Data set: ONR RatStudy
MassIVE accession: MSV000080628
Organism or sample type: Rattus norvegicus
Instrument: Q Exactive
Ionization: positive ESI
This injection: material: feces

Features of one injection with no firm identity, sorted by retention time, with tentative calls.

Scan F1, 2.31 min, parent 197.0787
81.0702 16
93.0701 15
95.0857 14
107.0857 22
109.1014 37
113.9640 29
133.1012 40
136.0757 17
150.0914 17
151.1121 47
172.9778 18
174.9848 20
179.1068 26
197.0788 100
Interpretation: Likely formula C8H14O4 ([M+Na]+, ion C8H14NaO4+). Much of the strong signal is not assigned to this ion.

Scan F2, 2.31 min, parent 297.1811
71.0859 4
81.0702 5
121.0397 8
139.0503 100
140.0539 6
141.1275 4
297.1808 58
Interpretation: Ion formula probably C15H25N2O4+. The call may need more than this one scan. (p = 0.60).
Peak formulas, by exact mass: 71.0859 C5H11+; 81.0702 C6H9+; 121.0397 C6H5N2O+; 139.0503 C6H7N2O2+; 141.1275 C9H17O+; 297.1808 precursor

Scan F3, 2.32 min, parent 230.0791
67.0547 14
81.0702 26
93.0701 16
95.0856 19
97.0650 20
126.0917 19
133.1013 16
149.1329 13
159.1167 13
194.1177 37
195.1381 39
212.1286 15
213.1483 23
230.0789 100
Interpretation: Likely formula C11H13NO3 ([M+Na]+, ion C11H13NNaO3+). Another ion of the same compound would help confirm this. (p = 0.77).
Peak formulas, by exact mass: 67.0547 C5H7+; 81.0702 C6H9+; 93.0701 C7H9+; 95.0856 C7H11+; 97.0650 C6H9O+; 126.0917 C7H12NO+; 133.1013 C10H13+ (loss of CNNaO3); 230.0789 precursor

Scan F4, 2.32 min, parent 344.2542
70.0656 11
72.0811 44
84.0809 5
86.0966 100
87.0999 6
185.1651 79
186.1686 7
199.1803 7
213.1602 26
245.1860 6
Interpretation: Tentatively Val-Leu-Ile, CCC(C)C(NC(=O)C(CC(C)C)NC(=O)C(N)C(C)C)C(=O)O or a related isomer (C17H33N3O4, [M+H]+). Likely class: Polypeptides. (p = 0.52).
Chance of each structure for C17H33N3O4 [M+H]+: Val-Ile-Ile, CCC(C)C(NC(=O)C(NC(=O)C(N)C(C)C)C(C)CC)C(=O)O (6%); Val-Ile-Leu, CCC(C)C(NC(=O)C(N)C(C)C)C(=O)NC(CC(C)C)C(=O)O (4%); Val-Leu-Ile, CCC(C)C(NC(=O)C(CC(C)C)NC(=O)C(N)C(C)C)C(=O)O (3%); other (87%)
Peak formulas, by exact mass: 70.0656 C4H8N+; 72.0811 C4H10N+; 84.0809 C5H10N+; 86.0966 C5H12N+; 185.1651 C10H21N2O+; 199.1803 C11H23N2O+; 213.1602 C11H21N2O2+; 245.1860 C12H25N2O3+ (loss of C5H9NO)

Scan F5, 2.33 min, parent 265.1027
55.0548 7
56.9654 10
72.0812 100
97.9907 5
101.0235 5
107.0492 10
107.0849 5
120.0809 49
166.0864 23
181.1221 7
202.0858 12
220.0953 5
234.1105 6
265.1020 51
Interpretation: Tentative formulas, best first: C9H17N2O7+ (57% of fragment height). By mass alone: 101.0235 C4H5O3+, 72.0812 C4H10N+, 55.0548 C4H7+.

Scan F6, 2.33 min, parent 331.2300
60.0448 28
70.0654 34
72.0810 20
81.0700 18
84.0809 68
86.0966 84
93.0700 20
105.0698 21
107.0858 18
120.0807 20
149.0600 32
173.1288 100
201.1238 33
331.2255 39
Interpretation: By mass alone: 120.0807 C8H10N+, 107.0858 C8H11+, 105.0698 C8H9+, 93.0700 C7H9+, 86.0966 C5H12N+, 84.0809 C5H10N+, 81.0700 C6H9+, 72.0810 C4H10N+, 70.0654 C4H8N+, 60.0448 C2H6NO+.

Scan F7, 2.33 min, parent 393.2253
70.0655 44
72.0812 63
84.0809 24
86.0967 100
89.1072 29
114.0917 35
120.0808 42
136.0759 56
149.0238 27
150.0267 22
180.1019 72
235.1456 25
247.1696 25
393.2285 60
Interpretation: By mass alone: 120.0808 C8H10N+, 89.1072 C4H13N2+, 86.0967 C5H12N+, 84.0809 C5H10N+, 72.0812 C4H10N+, 70.0655 C4H8N+.

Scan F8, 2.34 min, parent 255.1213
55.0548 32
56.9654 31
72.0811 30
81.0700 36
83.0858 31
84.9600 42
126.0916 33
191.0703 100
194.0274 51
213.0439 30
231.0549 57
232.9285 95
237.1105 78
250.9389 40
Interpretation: Losses from the precursor: H2O to 237.1105. By mass alone: 83.0858 C6H11+, 81.0700 C6H9+, 72.0811 C4H10N+, 55.0548 C4H7+.
